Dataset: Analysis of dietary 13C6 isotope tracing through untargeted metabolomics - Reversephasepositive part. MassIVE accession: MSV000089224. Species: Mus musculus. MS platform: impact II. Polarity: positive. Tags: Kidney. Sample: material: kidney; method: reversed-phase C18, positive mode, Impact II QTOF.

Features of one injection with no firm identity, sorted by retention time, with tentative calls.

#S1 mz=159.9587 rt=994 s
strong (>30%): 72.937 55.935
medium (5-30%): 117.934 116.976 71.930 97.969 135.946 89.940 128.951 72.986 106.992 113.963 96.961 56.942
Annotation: Likely inorganic or metal-containing ion. Confidence 0.80.

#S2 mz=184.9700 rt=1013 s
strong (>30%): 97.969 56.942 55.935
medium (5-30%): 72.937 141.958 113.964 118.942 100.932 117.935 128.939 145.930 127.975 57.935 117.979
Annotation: Likely inorganic or metal-containing ion. Confidence 0.65.

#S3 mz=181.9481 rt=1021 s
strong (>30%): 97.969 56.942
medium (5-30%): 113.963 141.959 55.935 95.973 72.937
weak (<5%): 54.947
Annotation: Likely inorganic or metal-containing ion. Confidence 0.80.

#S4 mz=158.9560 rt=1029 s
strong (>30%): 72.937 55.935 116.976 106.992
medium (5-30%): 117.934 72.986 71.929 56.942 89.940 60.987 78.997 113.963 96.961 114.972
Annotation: Likely inorganic or metal-containing ion. Confidence 0.80.

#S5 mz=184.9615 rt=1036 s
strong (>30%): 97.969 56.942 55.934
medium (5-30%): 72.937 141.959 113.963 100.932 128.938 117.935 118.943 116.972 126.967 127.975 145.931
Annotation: Likely inorganic or metal-containing ion. Confidence 0.80.
